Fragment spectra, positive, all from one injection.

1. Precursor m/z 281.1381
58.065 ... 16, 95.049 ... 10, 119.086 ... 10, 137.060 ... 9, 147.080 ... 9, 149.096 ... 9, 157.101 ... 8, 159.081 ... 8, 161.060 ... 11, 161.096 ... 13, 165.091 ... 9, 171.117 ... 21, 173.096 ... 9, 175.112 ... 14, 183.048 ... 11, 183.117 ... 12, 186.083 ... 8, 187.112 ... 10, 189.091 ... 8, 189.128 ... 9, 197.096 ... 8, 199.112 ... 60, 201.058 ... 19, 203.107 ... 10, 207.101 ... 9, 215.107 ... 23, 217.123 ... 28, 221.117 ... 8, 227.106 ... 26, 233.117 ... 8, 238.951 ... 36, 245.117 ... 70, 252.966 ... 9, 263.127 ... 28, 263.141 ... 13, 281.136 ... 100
Precursor loses H2O to 263.127, 2 H2O to 245.117, 3 H2O to 227.106, CH2O2 + H2O to 217.123. Fragments with one fitting formula: 171.117 C13H15+, 157.101 C12H13+, 149.096 C10H13O+, 119.086 C9H11+, 95.049 C6H7O+, 58.065 C3H8N+. Observed at 11.3 min.

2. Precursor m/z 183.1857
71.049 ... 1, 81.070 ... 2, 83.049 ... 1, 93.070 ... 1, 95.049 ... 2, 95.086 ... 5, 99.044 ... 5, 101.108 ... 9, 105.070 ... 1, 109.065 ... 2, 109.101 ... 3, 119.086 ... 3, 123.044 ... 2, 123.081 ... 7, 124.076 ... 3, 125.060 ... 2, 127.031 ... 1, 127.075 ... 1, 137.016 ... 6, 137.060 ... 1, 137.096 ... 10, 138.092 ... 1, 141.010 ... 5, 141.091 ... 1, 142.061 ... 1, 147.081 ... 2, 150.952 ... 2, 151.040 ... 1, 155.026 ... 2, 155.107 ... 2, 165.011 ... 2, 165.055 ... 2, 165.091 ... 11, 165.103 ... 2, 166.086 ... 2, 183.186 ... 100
Tentative composition C11H23N2+. Observed at 11.4 min.

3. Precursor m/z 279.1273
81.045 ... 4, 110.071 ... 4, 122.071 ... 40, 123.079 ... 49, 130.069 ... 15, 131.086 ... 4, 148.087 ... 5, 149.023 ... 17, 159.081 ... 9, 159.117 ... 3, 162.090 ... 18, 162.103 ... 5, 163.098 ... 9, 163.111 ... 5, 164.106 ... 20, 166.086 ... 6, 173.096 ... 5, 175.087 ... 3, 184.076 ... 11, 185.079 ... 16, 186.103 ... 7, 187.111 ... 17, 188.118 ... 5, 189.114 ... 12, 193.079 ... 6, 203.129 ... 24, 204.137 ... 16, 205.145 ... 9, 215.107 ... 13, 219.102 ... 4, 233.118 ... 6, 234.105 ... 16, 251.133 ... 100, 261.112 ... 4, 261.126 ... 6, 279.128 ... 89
Formula candidates: C13H19N4OS+, score 0.38. Precursor loses CO to 251.133, CH3NO to 234.105. Fragments with one fitting formula: 163.098 C8H11N4+, 148.087 C8H10N3+, 122.071 C6H8N3+. Observed at 11.5 min.

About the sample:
Mass spectrometer: Q Exactive HF
Sample: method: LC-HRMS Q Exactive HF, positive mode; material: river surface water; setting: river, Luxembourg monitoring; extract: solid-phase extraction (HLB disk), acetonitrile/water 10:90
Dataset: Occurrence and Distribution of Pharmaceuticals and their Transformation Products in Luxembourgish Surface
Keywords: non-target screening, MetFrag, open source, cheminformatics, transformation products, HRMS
